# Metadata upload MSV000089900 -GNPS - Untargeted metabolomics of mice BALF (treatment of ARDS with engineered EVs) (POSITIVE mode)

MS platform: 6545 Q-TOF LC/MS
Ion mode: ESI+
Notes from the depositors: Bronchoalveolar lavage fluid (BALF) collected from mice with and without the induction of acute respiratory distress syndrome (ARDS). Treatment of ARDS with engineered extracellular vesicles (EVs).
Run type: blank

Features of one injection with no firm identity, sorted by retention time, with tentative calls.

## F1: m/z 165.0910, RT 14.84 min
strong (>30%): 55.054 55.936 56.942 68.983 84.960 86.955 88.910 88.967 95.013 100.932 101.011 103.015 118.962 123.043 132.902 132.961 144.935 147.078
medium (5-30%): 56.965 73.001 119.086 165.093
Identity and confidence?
Ion formula probably C10H13O2+. Much of the strong signal is not assigned to this ion.

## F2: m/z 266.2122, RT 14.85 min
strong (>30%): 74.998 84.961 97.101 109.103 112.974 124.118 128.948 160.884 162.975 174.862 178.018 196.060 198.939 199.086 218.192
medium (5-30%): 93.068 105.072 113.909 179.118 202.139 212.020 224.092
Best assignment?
Ion formula probably C16H28NO2+. Much of the strong signal is not assigned to this ion.

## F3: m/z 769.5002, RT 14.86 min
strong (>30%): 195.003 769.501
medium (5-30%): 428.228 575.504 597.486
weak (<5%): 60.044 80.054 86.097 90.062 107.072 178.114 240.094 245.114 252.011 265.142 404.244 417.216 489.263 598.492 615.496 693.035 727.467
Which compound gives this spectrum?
Ion formula probably C40H75NaO10P+. Likely class: Glycerophospholipids.

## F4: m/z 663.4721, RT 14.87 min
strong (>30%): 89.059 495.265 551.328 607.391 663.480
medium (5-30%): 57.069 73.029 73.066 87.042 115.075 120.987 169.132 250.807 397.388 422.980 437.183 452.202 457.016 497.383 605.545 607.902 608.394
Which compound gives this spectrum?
Formula: undetermined. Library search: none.

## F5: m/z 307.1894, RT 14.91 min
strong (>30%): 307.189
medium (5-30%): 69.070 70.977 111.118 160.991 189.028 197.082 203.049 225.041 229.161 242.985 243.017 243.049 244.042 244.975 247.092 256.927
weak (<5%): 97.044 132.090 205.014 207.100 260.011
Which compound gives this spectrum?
Formula: undetermined. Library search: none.

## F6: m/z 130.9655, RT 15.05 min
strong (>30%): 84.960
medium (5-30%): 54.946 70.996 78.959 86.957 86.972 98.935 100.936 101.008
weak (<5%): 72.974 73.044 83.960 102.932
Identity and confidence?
Likely inorganic or metal-containing ion.

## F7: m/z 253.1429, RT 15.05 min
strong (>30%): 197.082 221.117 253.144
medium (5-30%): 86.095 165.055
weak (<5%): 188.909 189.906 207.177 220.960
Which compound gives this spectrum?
Losses from the precursor: CH4O to 221.117, C4H8 to 197.082. Formula: undetermined. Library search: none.

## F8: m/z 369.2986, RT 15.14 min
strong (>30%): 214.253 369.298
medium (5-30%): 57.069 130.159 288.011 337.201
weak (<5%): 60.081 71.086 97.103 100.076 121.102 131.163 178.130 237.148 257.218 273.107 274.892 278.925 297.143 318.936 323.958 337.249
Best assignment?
Formula: undetermined. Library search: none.

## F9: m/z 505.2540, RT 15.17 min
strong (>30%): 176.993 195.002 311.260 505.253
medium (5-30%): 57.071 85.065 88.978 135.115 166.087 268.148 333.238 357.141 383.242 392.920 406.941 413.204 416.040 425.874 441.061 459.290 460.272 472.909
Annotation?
Formula candidates: C22H43NaO9P+, score 0.20. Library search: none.

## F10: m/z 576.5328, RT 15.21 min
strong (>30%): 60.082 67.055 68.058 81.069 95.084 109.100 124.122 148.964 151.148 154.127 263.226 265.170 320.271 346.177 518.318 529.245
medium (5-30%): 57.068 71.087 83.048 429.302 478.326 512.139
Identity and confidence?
Formula: undetermined. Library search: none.

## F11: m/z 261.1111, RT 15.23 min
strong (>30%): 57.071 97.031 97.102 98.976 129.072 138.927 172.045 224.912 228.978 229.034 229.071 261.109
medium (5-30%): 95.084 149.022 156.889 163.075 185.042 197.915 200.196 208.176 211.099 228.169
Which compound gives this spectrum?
Formula: undetermined. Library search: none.

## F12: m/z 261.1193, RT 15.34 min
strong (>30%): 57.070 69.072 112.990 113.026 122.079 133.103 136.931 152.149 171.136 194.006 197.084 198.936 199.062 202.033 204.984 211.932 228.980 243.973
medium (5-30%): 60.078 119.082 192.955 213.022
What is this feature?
Formula: undetermined. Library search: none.

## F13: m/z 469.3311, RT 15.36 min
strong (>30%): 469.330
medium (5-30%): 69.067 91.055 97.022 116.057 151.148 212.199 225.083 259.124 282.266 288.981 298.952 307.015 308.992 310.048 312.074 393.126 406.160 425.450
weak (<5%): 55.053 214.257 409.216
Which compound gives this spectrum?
Ion formula probably C30H45O4+. This ion alone may not settle the call.

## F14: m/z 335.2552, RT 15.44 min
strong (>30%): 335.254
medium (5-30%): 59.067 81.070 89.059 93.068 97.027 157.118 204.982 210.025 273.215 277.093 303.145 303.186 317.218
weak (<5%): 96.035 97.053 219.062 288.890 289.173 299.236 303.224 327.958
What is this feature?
Ion formula C19H36NaO3+; adduct and structure open. This ion alone may not settle the call.

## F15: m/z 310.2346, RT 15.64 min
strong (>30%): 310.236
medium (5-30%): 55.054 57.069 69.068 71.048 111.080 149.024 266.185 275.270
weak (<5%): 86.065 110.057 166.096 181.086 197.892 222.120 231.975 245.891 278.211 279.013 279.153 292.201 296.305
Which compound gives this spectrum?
Formula: undetermined. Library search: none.

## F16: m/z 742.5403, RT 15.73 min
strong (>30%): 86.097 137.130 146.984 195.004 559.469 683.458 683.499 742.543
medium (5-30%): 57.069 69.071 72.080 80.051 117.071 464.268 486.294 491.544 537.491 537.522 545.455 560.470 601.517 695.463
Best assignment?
Losses from the precursor: C2H8NO4P to 601.517. Formula candidates: C39H78NNaO8P+, score 0.30. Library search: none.

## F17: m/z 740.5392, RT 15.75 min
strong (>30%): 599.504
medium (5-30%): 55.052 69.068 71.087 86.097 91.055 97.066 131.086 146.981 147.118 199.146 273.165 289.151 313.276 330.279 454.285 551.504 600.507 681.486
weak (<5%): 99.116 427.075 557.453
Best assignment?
Formula: undetermined. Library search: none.

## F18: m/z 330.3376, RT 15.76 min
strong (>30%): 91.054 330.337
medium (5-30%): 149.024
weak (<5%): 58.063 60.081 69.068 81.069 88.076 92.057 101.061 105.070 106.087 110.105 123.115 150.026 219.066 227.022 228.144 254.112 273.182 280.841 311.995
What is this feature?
Ion formula probably C20H44NO2+.

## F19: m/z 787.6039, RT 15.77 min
strong (>30%): 184.073 [C5H15NO4P+] 335.124
medium (5-30%): 185.079 357.142 787.605 [C43H84N2O8P+ (precursor)]
weak (<5%): 72.081 89.060 133.076 133.101 148.987 307.216 336.131 419.396 475.456 [C32H59O2+] 478.327 479.332 502.331 509.535 599.501 603.535 616.790 665.521
What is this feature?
C43H84N2O8P+; most likely C43H80NO8P as [M+NH4]+. No structure assigned.

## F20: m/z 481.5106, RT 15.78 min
strong (>30%): 481.510 [C31H65N2O+ (precursor)]
medium (5-30%): 71.087 [C5H11+] 186.222 [C12H28N+] 270.316 [C18H40N+]
weak (<5%): 57.070 [C4H9+] 69.072 [C5H9+] 89.060 90.979 104.107 [C5H14NO+] 194.936 210.122 214.251 [C14H32N+] 242.286 [C16H36N+] 263.237 [C18H31O+] 271.320 275.078 279.091 283.173 341.310 367.190 449.186 467.194
Annotation?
Tentatively 1-dodecyl-3-octadecylurea, CCCCCCCCCCCCCCCCCCNC(=O)NCCCCCCCCCCCC or a related isomer (C31H64N2O, [M+H]+). Likely class: Organic carbonic acids and derivatives. A better scan would help confirm this.
Chance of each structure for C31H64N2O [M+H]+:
- 64% 1-dodecyl-3-octadecylurea, CCCCCCCCCCCCCCCCCCNC(=O)NCCCCCCCCCCCC
- 36% none of these

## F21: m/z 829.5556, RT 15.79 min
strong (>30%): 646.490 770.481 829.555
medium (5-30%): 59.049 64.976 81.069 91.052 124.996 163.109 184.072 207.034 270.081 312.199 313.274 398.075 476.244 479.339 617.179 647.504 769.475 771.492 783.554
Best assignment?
Ion formula probably C46H80NNaO8P+. The selected precursor is its M+1 isotope peak.

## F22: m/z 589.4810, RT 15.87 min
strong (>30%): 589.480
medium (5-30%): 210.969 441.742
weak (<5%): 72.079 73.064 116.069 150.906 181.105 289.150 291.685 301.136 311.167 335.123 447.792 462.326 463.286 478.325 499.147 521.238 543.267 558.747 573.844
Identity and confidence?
Formula: undetermined. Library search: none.
